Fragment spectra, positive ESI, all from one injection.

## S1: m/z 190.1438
pk 58.0656 11 (C3H8N+) / pk 72.0810 13 (C4H10N+) / pk 84.0808 16 (C5H10N+) / pk 86.0602 11 (C4H8NO+) / pk 86.0965 20 (C5H12N+) / pk 100.0756 10 (C5H10NO+) / pk 102.0913 62 (C5H12NO+) / pk 114.8931 25 /
pk 146.1175 31 (C7H16NO2+) / pk 190.1436 100 (C9H20NO3+ (precursor))
-> Likely formula C9H19NO3 ([M+H]+, ion C9H20NO3+). (p = 0.84). Retention time: 0.3 min.

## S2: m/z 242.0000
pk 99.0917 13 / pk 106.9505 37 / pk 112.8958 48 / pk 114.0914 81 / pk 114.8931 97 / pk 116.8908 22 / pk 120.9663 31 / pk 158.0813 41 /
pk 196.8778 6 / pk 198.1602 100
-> Likely inorganic or metal-containing ion. This scan alone may not settle the call. (p = 0.71). Retention time: 0.3 min.

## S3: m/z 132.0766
pk 70.0654 9 / pk 86.0600 5 / pk 86.0965 11 / pk 87.0553 3 / pk 90.0549 100 (C3H8NO2+) / pk 90.9032 3 / pk 98.9841 9 / pk 114.0549 3 /
pk 116.0706 4 / pk 132.0767 57 (C4H10N3O2+ (precursor))
-> Likely Creatine, CN(CC(=O)O)C(=N)N (C4H9N3O2, [M+H]+). Class: Carboxylic acids and derivatives. (p = 0.87). Retention time: 0.3 min.
Structure candidates for C4H9N3O2 [M+H]+, most likely first: Creatine, CN(CC(=O)O)C(=N)N: 87%; something else: 13%

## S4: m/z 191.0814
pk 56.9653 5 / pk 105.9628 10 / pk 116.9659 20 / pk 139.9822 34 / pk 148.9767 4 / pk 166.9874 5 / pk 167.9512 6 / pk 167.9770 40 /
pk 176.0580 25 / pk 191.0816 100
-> Tentative composition C10H11N2O2+. Retention time: 0.7 min.

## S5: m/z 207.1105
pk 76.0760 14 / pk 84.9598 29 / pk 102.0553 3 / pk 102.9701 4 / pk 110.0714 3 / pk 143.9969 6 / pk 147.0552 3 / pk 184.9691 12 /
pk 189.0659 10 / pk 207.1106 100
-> The ion is C9H16N2NaO2+. This ion alone may not settle the call. Retention time: 0.6 min.

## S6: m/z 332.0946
pk 70.0656 31 (C4H8N+) / pk 116.0705 89 (C5H10NO2+) / pk 149.0596 22 (C9H9O2+) / pk 154.0862 27 (C8H12NO2+) / pk 158.0812 40 (C7H12NO3+) / pk 172.9523 27 / pk 252.9184 24 / pk 268.8900 31 /
pk 314.0844 100 (C11H17NNaO8+) / pk 332.0941 62 (C11H19NNaO9+ (precursor))
-> Tentatively N-acetylneuraminate, CC(=O)NC1C(O)CC(O)(C(=O)O)OC1C(O)C(O)CO or a related isomer (C11H19NO9, [M+Na]+). (p = 0.63). Retention time: 0.3 min.
Structure candidates for C11H19NO9 [M+Na]+, most likely first: N-acetylneuraminate, CC(=O)NC1C(O)CC(O)(C(=O)O)OC1C(O)C(O)CO: 14%; Aceneuramic acid, CC(=O)NC(C(O)CC(=O)C(=O)O)C(O)C(O)C(O)CO: 6%; CC(=O)N(O)C1C(O)CC(O)(C(=O)O)OC1CC(O)CO: 3%; something else: 77%

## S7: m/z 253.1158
pk 60.0448 53 (C2H6NO+) / pk 70.0655 21 (C4H8N+) / pk 87.0441 23 (C4H7O2+) / pk 89.0597 36 (C4H9O2+) / pk 103.0389 46 (C4H7O3+) / pk 120.0808 70 (C8H10N+) / pk 133.0861 9 (C6H13O3+) / pk 153.9555 9 /
pk 166.0864 100 (C9H12NO2+) / pk 207.1124 9 (C11H15N2O2+)
-> [M+H]+ of C12H16N2O4; probably Ser-phe, NC(CO)C(=O)NC(Cc1ccccc1)C(=O)O or a near isomer. Class: Carboxylic acids and derivatives. (p = 0.78). Retention time: 0.7 min.
Structure candidates for C12H16N2O4 [M+H]+, most likely first: Ser-phe, NC(CO)C(=O)NC(Cc1ccccc1)C(=O)O: 78%; something else: 22%

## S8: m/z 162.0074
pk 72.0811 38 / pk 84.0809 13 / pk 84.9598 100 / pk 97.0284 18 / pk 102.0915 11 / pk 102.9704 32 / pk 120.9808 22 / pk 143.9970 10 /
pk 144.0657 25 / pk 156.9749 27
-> No confident match or formula. Retention time: 0.2 min.

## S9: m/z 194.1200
pk 58.0656 16 (C3H8N+) / pk 87.0442 6 (C4H7O2+) / pk 89.0598 6 / pk 110.0714 4 / pk 128.9504 2 / pk 135.0440 50 (C8H7O2+) / pk 170.9730 4 / pk 176.9724 3 /
pk 188.9247 13 / pk 194.1176 100 (C11H16NO2+ (precursor))
-> Likely formula C11H15NO2 ([M+H]+, ion C11H16NO2+). (p = 0.80). Retention time: 0.6 min.
Structure candidates for C11H15NO2 [M+H]+, most likely first: Butyl 4-aminobenzoate, CCCCOC(=O)c1ccc(N)cc1: 20%; pentyl pyridine-4-carboxylate, CCCCCOC(=O)c1ccncc1: 4%; something else: 76%

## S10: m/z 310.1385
pk 70.0654 43 (C4H8N+) / pk 83.0605 69 (C4H7N2+) / pk 84.0445 48 (C4H6NO+) / pk 136.0757 95 (C8H10NO+) / pk 165.0546 34 (C9H9O3+) / pk 182.0811 68 (C9H12NO3+) / pk 213.1234 40 (C10H17N2O3+) / pk 247.1075 56 (C13H15N2O3+) /
pk 292.1285 100 (C14H18N3O4+) / pk 293.1106 34
-> [M+H]+ of C14H19N3O5; probably Gln-Tyr, NC(=O)CCC(N)C(=O)NC(Cc1ccc(O)cc1)C(=O)O or a near isomer. Class: Carboxylic acids and derivatives. (p = 0.71). Retention time: 0.4 min.
Structure candidates for C14H19N3O5 [M+H]+, most likely first: Gln-Tyr, NC(=O)CCC(N)C(=O)NC(Cc1ccc(O)cc1)C(=O)O: 71%; something else: 29%

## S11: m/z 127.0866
pk 58.0656 5 (C3H8N+) / pk 83.0605 12 (C4H7N2+) / pk 84.0809 65 (C5H10N+) / pk 84.9598 8 / pk 100.0243 17 / pk 105.0033 18 / pk 108.0444 8 / pk 109.0760 62 (C6H9N2+) /
pk 118.0349 7 / pk 127.0866 100 (C6H11N2O+ (precursor))
-> Likely formula C6H10N2O ([M+H]+, ion C6H11N2O+). (p = 0.87). Retention time: 0.3 min.

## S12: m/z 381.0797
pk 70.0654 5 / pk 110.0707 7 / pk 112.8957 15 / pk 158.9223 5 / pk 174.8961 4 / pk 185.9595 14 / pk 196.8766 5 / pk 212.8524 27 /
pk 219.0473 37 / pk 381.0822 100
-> Likely inorganic or metal-containing ion. This scan alone may not settle the call. (p = 0.78). Retention time: 0.3 min.

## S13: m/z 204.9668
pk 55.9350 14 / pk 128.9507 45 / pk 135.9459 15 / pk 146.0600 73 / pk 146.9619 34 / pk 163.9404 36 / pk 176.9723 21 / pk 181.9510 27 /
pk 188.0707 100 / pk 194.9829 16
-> Likely inorganic or metal-containing ion. (p = 0.80). Retention time: 1.0 min.

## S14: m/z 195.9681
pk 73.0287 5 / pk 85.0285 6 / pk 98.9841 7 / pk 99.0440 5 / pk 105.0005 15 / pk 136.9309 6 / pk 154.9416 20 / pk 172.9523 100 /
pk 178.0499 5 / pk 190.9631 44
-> Likely inorganic or metal-containing ion. This scan alone may not settle the call. (p = 0.78). Retention time: 0.3 min.

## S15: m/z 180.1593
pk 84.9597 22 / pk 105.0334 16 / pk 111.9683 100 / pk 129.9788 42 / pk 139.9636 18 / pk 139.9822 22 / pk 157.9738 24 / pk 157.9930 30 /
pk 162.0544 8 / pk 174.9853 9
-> Likely inorganic or metal-containing ion. (p = 0.80). Retention time: 0.7 min.

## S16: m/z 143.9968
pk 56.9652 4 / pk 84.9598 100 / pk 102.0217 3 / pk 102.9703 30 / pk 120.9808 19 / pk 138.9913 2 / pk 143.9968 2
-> Likely calcium adduct ion: CaC4H5N2Na+. (p = 0.80). Retention time: 0.2 min.

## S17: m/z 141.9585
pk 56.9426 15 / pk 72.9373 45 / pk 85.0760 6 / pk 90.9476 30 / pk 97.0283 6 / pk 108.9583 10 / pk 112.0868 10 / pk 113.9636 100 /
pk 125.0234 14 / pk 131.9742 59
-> Likely inorganic or metal-containing ion. (p = 0.80). Retention time: 0.4 min.

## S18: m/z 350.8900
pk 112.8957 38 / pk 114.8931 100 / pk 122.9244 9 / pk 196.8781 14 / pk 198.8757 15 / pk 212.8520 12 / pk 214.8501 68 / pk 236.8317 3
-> Likely inorganic or metal-containing ion. (p = 0.80). Retention time: 0.2 min.

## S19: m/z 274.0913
pk 70.0654 32 (C4H8N+) / pk 84.0445 34 (C4H6NO+) / pk 116.0706 33 (C5H10NO2+) / pk 121.0285 85 (C7H5O2+) / pk 154.0863 84 (C8H12NO2+) / pk 167.0340 44 (C8H7O4+) / pk 172.0968 67 (C8H14NO3+) / pk 174.9916 97 /
pk 193.0018 100 / pk 256.1185 29
-> Tentative composition C11H16NO7+. (p = 0.68). Retention time: 0.3 min.
Structure candidates for C11H17NO8 [M+H-H2O]+, most likely first: 5-N-Acetyl-2-deoxy-2,3-didehydro-neuraminic acid, CC(=O)NC1C(O)C=C(C(=O)O)OC1C(O)C(O)CO: 30%; something else: 70%

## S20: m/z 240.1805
pk 70.0654 5 / pk 89.0597 71 (C4H9O2+) / pk 107.0702 5 (C4H11O3+) / pk 133.0858 35 / pk 136.0758 8 / pk 151.0964 8 (C6H15O4+) / pk 177.1125 7 (C8H17O4+) / pk 195.1228 100 (C8H19O5+) /
pk 196.1261 3
-> Likely 3,6,9,12-Tetraoxatetradecan-1-ol, CCOCCOCCOCCOCCO (C10H22O5, [M+NH4]+). Class: Organooxygen compounds. (p = 0.72). Retention time: 0.5 min.
Structure candidates for C10H22O5 [M+NH4]+, most likely first: 3,6,9,12-Tetraoxatetradecan-1-ol, CCOCCOCCOCCOCCO: 72%; something else: 28%

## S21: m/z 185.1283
pk 84.9598 28 / pk 98.0599 7 (C5H8NO+) / pk 100.0756 6 (C5H10NO+) / pk 102.9702 7 / pk 117.9797 6 / pk 125.1073 22 (C7H13N2+) / pk 126.0913 100 (C7H12NO+) / pk 143.1179 13 (C7H15N2O+) /
pk 162.0073 6 / pk 185.1284 19 (C9H17N2O2+ (precursor))
-> Tentatively N-[3-(2-oxopyrrolidin-1-yl)propyl]acetamide, CC(=O)NCCCN1CCCC1=O (C9H16N2O2, [M+H]+). (p = 0.51). Retention time: 0.6 min.
Structure candidates for C9H16N2O2 [M+H]+, most likely first: N-[3-(2-oxopyrrolidin-1-yl)propyl]acetamide, CC(=O)NCCCN1CCCC1=O: 51%; something else: 49%

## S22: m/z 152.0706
pk 80.0496 16 (C5H6N+) / pk 100.0242 12 / pk 105.0032 8 / pk 106.0651 8 (C7H8N+) / pk 118.0348 6 / pk 128.0191 19 / pk 129.0201 9 / pk 130.0166 6 /
pk 134.0599 33 (C8H8NO+) / pk 152.0706 100 (C8H10NO2+ (precursor))
-> Likely formula C8H9NO2 ([M+H]+, ion C8H10NO2+). (p = 0.81). Retention time: 0.3 min.

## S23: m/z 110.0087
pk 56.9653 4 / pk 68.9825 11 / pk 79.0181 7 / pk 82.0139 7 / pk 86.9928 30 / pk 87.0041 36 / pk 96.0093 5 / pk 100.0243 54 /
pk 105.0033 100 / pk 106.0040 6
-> Likely magnesium adduct ion: MgC3H4NO2+. (p = 0.88). Retention time: 0.2 min.

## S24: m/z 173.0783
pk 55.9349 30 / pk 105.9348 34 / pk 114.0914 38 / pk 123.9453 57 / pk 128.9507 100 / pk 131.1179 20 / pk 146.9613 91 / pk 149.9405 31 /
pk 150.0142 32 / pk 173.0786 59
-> Likely inorganic or metal-containing ion. This scan alone may not settle the call. (p = 0.78). Retention time: 0.4 min.

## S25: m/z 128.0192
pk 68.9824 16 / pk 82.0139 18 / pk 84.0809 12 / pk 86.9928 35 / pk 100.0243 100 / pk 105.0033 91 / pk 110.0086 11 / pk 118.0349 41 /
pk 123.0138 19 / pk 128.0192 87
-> Likely magnesium adduct ion: MgC3H6NO3+. (p = 0.73). Retention time: 0.2 min.

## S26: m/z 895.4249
pk 70.0654 100 (C4H8N+) / pk 101.0714 6 (C4H9N2O+) / pk 115.0867 6 (C5H11N2O+) / pk 127.0865 69 (C6H11N2O+) / pk 147.0760 5 (C5H11N2O3+) / pk 155.0816 51 (C7H11N2O2+) / pk 226.1184 15 (C10H16N3O3+) / pk 244.1300 28 /
pk 269.1603 7 / pk 380.1938 6
-> Tentative composition C37H59N12O14+. (p = 0.62). Retention time: 0.5 min.

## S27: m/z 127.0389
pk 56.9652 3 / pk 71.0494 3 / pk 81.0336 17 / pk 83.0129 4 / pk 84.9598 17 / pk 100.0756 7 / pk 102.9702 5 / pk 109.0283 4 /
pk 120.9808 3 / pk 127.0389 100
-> The ion is C6H7O3+. Retention time: 0.4 min.

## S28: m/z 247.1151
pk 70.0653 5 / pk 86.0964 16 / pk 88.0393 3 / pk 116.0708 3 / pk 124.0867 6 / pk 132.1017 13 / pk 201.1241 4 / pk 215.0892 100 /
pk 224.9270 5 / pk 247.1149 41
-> Mass differences fit CH4O to 215.0892. By mass alone: 86.0964 C5H12N+. Often a marker: 86.0964 (leucine or isoleucine immonium); isomers are possible. Retention time: 0.6 min.

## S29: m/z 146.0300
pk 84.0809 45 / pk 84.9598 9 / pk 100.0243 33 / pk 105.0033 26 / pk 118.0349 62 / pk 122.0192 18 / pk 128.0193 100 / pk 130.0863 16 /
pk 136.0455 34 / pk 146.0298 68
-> Likely magnesium adduct ion: MgC3H8NO4+. (p = 0.67). Retention time: 0.2 min.

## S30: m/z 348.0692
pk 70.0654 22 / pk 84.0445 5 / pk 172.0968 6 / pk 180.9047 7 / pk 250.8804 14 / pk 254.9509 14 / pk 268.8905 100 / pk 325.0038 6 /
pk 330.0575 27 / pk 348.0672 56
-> Mass differences fit H2O to 330.0575. By mass alone: 84.0445 C4H6NO+, 70.0654 C4H8N+. Often a marker: 70.0654 (proline immonium); isomers are possible. Retention time: 0.3 min.

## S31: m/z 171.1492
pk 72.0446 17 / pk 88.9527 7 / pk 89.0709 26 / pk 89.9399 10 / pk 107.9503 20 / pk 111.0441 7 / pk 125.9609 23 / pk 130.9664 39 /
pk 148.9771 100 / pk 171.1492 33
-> Tentative composition C9H19N2O+. Much of the strong signal is not assigned to this ion. Retention time: 0.7 min.

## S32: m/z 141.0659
pk 58.0655 11 (C3H8N+) / pk 81.0448 18 (C4H5N2+) / pk 95.0603 14 (C5H7N2+) / pk 96.0443 8 (C5H6NO+) / pk 98.9841 10 / pk 100.0242 11 / pk 123.0552 100 (C6H7N2O+) / pk 123.0915 39 /
pk 124.0393 10 (C6H6NO2+) / pk 141.0655 37 (C6H9N2O2+ (precursor))
-> Tentatively imidazole propionate, O=C(O)CCc1c[nH]cn1 (C6H8N2O2, [M+H]+). This scan alone may not settle the call. (p = 0.63). Retention time: 0.3 min.
Structure candidates for C6H8N2O2 [M+H]+, most likely first: imidazole propionate, O=C(O)CCc1c[nH]cn1: 63%; 2-(2-methylimidazol-2-yl)acetic acid, CC1(CC(=O)O)N=CC=N1: 14%; 2-(1,2-dihydropyrazin-2-yl)acetic acid, O=C(O)CC1C=NC=CN1: 7%; 2-(1,2-dihydropyrimidin-2-yl)acetic acid, O=C(O)CC1N=CC=CN1: 4%; something else: 12%

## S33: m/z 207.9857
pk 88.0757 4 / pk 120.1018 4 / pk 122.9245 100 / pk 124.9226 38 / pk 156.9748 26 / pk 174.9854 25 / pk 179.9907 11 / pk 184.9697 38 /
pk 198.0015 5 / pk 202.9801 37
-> Likely inorganic or metal-containing ion. (p = 0.80). Retention time: 0.2 min.

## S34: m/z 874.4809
pk 70.0654 58 (C4H8N+) / pk 126.0549 17 (C6H8NO2+) / pk 127.0867 61 (C6H11N2O+) / pk 129.1020 19 (C6H13N2O+) / pk 155.0814 100 (C7H11N2O2+) / pk 195.1133 13 (C10H15N2O2+) / pk 252.1340 25 (C12H18N3O3+) / pk 283.1758 18 /
pk 380.2293 31 / pk 477.2831 14
-> Likely formula C40H63N11O11 ([M+H]+, ion C40H64N11O11+). Class: Polypeptides. (p = 0.86). Retention time: 0.5 min.
Structure candidates for C40H63N11O11 [M+H]+, most likely first: NCCCCC(NC(=O)CNC(=O)C1CCCN1C(=O)C1CCCN1C(=O)C1CCCN1C(=O)C1CCCN1C(=O)CN)C(=O)N1CCCC1C(=O)NC(CCC(N)=O)C(=O)O (in silico): 14%; something else: 86%

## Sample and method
Organism: Homo sapiens
Mass spectrometer: Q Exactive
Preparation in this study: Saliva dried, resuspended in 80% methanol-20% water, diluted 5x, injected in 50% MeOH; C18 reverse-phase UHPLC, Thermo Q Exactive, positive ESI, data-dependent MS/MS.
This injection: extract: 80% methanol; material: saliva; time: 10:00 h
Title: SEED - Saliva Dataset
Tags: saliva, human, SEED
